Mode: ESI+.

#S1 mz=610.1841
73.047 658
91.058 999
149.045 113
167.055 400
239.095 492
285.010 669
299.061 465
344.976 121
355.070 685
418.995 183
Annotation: Reads as siloxane background ion. Confidence 0.95. Eluted at 14.1 min.

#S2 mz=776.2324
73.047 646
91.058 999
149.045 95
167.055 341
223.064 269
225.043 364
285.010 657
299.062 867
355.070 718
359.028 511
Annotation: Reads as siloxane background ion. Confidence 0.95. Eluted at 14.1 min.

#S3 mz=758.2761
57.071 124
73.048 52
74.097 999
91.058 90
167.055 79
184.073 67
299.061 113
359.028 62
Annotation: By mass alone: 74.097 C4H12N+, 57.071 C4H9+. Eluted at 14.1 min.

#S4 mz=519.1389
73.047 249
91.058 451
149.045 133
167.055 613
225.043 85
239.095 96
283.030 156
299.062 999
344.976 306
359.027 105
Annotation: Reads as siloxane background ion. Confidence 0.95. Eluted at 14.2 min.

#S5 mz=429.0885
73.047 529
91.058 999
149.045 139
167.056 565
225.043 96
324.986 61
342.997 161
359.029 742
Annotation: Reads as siloxane background ion. Confidence 0.95. Eluted at 14.3 min.

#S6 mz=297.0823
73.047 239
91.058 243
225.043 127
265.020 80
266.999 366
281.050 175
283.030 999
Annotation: Probably not a sample metabolite as such: iron adduct ion, FeC10H25O4S+. Confidence 0.68. Eluted at 14.7 min.

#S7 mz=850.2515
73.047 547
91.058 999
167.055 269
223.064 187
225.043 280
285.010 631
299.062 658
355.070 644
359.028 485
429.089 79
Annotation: Reads as siloxane background ion. Confidence 0.95. Eluted at 14.9 min.

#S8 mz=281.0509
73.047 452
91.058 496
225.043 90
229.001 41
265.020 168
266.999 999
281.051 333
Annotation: Reads as siloxane background ion. Confidence 0.95. Eluted at 15.0 min.

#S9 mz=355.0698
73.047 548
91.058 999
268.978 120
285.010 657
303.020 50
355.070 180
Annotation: Reads as siloxane background ion. Confidence 0.95. Eluted at 15.0 min.

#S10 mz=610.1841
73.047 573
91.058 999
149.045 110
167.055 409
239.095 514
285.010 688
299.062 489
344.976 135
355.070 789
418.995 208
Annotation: Reads as siloxane background ion. Confidence 0.95. Eluted at 15.1 min.

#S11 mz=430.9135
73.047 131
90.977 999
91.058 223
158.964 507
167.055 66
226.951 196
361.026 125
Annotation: Probably not a sample metabolite as such: salt cluster ion, C6H6O12Na7+. Confidence 0.84. Eluted at 15.2 min.

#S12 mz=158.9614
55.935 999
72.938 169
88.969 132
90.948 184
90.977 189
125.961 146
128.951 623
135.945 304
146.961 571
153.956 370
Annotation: Reads as inorganic or metal-containing ion. Confidence 0.80. Eluted at 15.3 min.

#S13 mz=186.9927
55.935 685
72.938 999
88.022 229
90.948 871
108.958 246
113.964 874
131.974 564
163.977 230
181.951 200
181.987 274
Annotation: Reads as inorganic or metal-containing ion. Confidence 0.80. Eluted at 15.4 min.

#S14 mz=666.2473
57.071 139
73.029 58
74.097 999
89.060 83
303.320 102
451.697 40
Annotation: By mass alone: 89.060 C4H9O2+, 74.097 C4H12N+, 73.029 C3H5O2+, 57.071 C4H9+. Eluted at 15.4 min.

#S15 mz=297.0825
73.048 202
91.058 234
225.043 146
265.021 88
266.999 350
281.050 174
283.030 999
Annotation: Probably not a sample metabolite as such: iron adduct ion, FeC10H25O4S+. Confidence 0.68. Eluted at 15.6 min.

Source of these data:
MS platform: Q Exactive HF
Study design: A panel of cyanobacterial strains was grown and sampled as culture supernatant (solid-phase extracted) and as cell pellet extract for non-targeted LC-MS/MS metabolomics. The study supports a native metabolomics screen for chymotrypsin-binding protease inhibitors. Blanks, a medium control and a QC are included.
Run type: blank
Method: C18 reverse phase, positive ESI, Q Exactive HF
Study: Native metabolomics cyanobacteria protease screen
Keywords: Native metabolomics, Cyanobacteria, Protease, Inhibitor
